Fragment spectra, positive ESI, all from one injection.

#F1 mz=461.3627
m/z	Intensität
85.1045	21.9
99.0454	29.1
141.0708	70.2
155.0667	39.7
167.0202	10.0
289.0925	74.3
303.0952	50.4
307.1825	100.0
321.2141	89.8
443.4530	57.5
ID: Composition C29H49O4+; not identified further. This scan alone may not settle the call. Some main peaks are unassigned, so the spectrum may be mixed. Eluted at 2838 s.

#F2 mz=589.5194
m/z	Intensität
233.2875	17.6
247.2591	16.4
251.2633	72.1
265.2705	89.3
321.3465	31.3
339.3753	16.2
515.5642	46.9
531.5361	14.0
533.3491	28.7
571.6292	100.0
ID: Composition C38H69O4+; not identified further. This scan alone may not settle the call. Eluted at 2844 s.

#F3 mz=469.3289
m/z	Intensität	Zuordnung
109.1012	2.9	C8H13+
156.1379	3.2
171.0047	5.3
189.0155	8.5	C8H6NaO4+
189.0908	6.2	C12H13O2+
189.1270	8.1	C13H17O+
201.1271	3.1	C14H17O+
217.1219	10.5	C14H17O2+
329.1718	20.6	C18H26NaO4+
469.3279	100.0	C28H46NaO4+ precursor
ID: Ion formula probably C28H46NaO4+. Likely class: Benzene and substituted derivatives. Eluted at 2858 s.
Candidates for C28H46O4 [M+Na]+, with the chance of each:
  Didecyl phthalate, CCCCCCCCCCOC(=O)c1ccccc1C(=O)OCCCCCCCCCC, p=10%
  bis(2-propylheptyl) benzene-1,2-dicarboxylate, CCCCCC(CCC)COC(=O)c1ccccc1C(=O)OCC(CCC)CCCCC, p=5%
  not listed, p=85%

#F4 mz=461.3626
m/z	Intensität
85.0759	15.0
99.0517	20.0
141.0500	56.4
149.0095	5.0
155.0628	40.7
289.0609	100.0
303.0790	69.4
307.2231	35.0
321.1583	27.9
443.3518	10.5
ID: Precursor loses H2O to 443.3518. Small ions: 85.0759 C4H9N2+. Formula: undetermined. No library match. Eluted at 2901 s.

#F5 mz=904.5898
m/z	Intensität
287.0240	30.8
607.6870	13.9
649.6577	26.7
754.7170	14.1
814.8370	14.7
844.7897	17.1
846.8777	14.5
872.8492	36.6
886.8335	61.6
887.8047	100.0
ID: Ion formula probably C47H87NO13P+. Some main peaks are unassigned, so the spectrum may be mixed. Eluted at 2941 s.

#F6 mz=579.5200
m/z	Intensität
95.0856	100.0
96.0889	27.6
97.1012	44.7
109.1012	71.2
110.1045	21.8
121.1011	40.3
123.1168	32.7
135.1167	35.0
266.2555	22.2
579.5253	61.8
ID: Small ions: 135.1167 C10H15+, 123.1168 C9H15+, 121.1011 C9H13+, 109.1012 C8H13+, 97.1012 C7H13+, 95.0856 C7H11+. Formula: undetermined. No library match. Eluted at 2946 s.

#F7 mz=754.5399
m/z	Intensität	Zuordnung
184.0281	100.0	C8H9O3P+•
185.0190	13.8
695.5513	10.8
696.5811	8.6
ID: Ion formula probably C42H77NO8P+. Eluted at 2953 s.

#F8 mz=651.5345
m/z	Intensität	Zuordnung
169.0550	8.9
171.0479	7.5
185.0747	7.0
197.0515	6.7
267.2061	10.8
293.1684	9.0
341.3022	100.0	C21H41O3+
367.3795	21.4
595.5530	8.2
633.5962	12.1
ID: Likely formula C43H72O5 ([M+H-H2O]+, ion C43H71O4+). This scan alone may not settle the call. Eluted at 2975 s.

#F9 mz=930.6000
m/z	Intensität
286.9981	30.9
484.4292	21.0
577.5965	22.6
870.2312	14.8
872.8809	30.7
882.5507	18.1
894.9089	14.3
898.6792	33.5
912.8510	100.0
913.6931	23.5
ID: Ion formula probably C49H87NO13P+. The selected precursor is its M+2 isotope peak. Eluted at 2989 s.

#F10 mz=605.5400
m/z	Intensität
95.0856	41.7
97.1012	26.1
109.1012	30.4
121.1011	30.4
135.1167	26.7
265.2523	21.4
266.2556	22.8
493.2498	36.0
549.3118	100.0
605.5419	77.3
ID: Small ions: 135.1167 C10H15+, 121.1011 C9H13+, 109.1012 C8H13+, 97.1012 C7H13+, 95.0856 C7H11+. Formula: undetermined. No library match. Eluted at 2991 s.

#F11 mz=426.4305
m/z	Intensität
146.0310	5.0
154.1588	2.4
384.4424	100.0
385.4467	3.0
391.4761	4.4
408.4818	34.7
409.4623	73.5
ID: Composition C27H56NO2+; not identified further. This scan alone may not settle the call. Some main peaks are unassigned, so the spectrum may be mixed. Eluted at 2993 s.

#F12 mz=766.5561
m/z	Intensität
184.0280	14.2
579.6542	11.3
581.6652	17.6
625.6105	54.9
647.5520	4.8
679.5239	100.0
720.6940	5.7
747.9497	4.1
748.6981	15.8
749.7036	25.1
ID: Ion formula probably C40H81NO10P+. Eluted at 2998 s.

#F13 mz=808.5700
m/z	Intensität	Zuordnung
184.0233	100.0	C7H6NO5+
185.0173	24.7
185.9917	9.6
227.1275	7.4	C12H19O4+
255.1991	18.8	C18H25N+•
283.2017	13.2	C13H32O4P+
537.3429	2.4
621.5532	3.6
650.6123	4.5	C41H80NO4+
666.5396	2.9
ID: Likely formula C42H82NO11P ([M+H]+, ion C42H83NO11P+). This scan alone may not settle the call. Eluted at 3066 s.

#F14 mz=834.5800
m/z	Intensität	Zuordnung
184.0731	100.0	C5H15NO4P+
185.0767	15.3
186.0776	5.2
207.9978	17.2
627.5342	2.9
649.5157	5.6
ID: Likely the lipid PC 36:2;O3 (C44H84NO11P, [M+H]+). Eluted at 3077 s.

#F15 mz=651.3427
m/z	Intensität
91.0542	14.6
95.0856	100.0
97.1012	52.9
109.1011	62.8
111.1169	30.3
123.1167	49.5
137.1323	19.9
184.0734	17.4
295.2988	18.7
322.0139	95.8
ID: Small ions: 137.1323 C10H17+, 123.1167 C9H15+, 111.1169 C8H15+, 109.1011 C8H13+, 97.1012 C7H13+, 95.0856 C7H11+, 91.0542 C7H7+. Formula: undetermined. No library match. Eluted at 3095 s.

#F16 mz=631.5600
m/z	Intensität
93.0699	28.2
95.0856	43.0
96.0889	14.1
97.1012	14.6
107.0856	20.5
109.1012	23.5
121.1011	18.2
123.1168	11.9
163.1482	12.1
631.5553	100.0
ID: Small ions: 163.1482 C12H19+, 123.1168 C9H15+, 121.1011 C9H13+, 109.1012 C8H13+, 107.0856 C8H11+, 97.1012 C7H13+, 95.0856 C7H11+, 93.0699 C7H9+. Formula: undetermined. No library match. Eluted at 3103 s.

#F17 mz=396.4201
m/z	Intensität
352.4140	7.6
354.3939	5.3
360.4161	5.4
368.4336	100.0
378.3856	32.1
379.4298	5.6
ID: Ion formula probably C26H54NO+. This scan alone may not settle the call. Eluted at 3119 s.

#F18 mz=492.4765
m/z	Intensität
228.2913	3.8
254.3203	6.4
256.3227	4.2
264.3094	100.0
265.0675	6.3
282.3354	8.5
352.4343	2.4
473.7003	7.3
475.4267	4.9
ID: Composition C32H62NO2+; not identified further. This scan alone may not settle the call. Some main peaks are unassigned, so the spectrum may be mixed. Eluted at 3142 s.

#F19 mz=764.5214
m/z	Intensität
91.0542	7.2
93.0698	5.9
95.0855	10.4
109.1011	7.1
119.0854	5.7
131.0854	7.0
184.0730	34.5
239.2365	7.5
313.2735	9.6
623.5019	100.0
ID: Composition C43H75NO8P+; not identified further. Eluted at 3198 s.

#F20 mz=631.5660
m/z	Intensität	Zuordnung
95.0855	52.4	C7H11+
97.1012	21.1	C7H13+
109.1011	37.9	C8H13+
111.1167	10.2	C8H15+
121.1010	12.5	C9H13+
123.1167	23.7	C9H15+
135.1166	10.4	C10H15+
137.1322	8.9	C10H17+
291.2680	8.7	C20H35O+
631.5640	100.0	C41H75O4+ precursor
ID: Ion formula probably C41H75O4+. Eluted at 3237 s.

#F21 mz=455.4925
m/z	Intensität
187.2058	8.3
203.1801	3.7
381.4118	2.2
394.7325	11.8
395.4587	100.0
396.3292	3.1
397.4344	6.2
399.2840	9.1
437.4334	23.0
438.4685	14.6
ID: Precursor loses NH3 to 438.4685. Tentative formulas, best first: C29H63N2O+ (score 0.77, explains 43%). Top candidate: [M+H]+ of C29H62N2O. If C29H63N2O+: peaks explained: 438.4685 C29H60NO+, 395.4587 C28H59+, 187.2058 C12H27O+. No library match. Eluted at 3249 s.

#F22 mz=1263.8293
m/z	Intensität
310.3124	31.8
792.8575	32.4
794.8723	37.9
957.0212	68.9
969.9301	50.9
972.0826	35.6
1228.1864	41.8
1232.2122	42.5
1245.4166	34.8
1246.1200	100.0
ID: Ion formula probably C65H119N2O21+. Some main peaks are unassigned, so the spectrum may be mixed. Eluted at 3277 s.

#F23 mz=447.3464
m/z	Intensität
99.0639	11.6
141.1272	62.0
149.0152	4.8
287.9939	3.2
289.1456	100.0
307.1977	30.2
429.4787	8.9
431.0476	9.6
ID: Ion formula probably C28H47O4+. Some main peaks are unassigned, so the spectrum may be mixed. Eluted at 3428 s.

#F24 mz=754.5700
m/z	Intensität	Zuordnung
364.2993	75.0
365.3038	100.0	C23H41O3+
366.2972	49.7	C22H40NO3+
389.3755	20.6	C27H49O+
390.3618	47.5
391.3365	37.4	C29H43+
613.6176	44.5	C42H79NO+•
695.5868	21.9
711.6165	50.7
736.7025	49.0
ID: Tentatively the lipid PE O-38:4 (C43H80NO7P, [M+H]+). This scan alone may not settle the call. Eluted at 3459 s.

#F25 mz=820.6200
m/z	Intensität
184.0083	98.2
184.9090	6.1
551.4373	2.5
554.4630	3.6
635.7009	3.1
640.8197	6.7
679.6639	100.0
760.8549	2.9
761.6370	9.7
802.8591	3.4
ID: Likely the lipid PC O-40:6 (C48H86NO7P, [M+H]+). This scan alone may not settle the call. Eluted at 3463 s.

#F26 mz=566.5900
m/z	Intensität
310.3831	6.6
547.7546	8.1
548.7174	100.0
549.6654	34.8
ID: Reads as inorganic or metal-containing ion. Eluted at 3464 s.

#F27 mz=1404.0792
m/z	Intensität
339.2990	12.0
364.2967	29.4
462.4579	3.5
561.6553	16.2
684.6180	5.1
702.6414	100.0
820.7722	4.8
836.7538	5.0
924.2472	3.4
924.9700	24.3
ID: Ion formula probably C78H153N2O14P2+. This ion alone may not settle the call. Some main peaks are unassigned, so the spectrum may be mixed. Eluted at 3475 s.

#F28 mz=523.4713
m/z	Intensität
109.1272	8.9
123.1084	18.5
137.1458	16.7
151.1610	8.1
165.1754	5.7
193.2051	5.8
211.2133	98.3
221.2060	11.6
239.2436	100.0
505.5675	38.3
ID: Composition C33H63O4+; not identified further. This scan alone may not settle the call. Eluted at 3490 s.

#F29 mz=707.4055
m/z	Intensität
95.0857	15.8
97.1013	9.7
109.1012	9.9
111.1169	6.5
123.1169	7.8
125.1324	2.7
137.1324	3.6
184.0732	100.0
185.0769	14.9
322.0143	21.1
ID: Small ions: 123.1169 C9H15+, 111.1169 C8H15+, 109.1012 C8H13+, 97.1013 C7H13+, 95.0857 C7H11+. Formula: undetermined. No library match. Eluted at 3490 s.

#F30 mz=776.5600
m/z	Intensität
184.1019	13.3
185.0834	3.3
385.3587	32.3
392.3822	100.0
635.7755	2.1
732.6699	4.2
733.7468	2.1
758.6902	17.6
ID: Ion formula probably C45H79NO7P+. Some main peaks are unassigned, so the spectrum may be mixed. Eluted at 3500 s.

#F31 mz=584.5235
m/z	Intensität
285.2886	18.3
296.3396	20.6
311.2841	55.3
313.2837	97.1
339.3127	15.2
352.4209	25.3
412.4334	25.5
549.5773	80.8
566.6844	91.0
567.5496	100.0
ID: Ion formula probably C35H70NO5+. Some main peaks are unassigned, so the spectrum may be mixed. Eluted at 3515 s.

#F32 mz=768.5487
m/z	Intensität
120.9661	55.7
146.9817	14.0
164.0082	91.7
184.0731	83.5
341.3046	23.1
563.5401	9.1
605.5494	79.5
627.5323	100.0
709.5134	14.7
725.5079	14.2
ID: Precursor loses C2H8NO4P to 627.5323. Formula: undetermined. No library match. Eluted at 3565 s.

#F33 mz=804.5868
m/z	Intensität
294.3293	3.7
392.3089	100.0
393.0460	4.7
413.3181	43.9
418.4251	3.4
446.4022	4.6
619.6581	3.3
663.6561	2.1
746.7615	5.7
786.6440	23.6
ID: Composition C47H83NO7P+; not identified further. This scan alone may not settle the call. Eluted at 3574 s.

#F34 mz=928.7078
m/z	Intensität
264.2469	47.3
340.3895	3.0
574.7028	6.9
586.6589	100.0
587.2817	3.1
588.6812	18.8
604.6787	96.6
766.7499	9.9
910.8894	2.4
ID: Composition C52H98NO12+; not identified further. This scan alone may not settle the call. Eluted at 3610 s.

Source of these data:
Sample origin: Homo sapiens
MS platform: LTQ Orbitrap Velos
Material: primary lung fibroblasts
Method: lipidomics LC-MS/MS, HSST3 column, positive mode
Treatment: mock infection (control)
Time: 48 h
Study: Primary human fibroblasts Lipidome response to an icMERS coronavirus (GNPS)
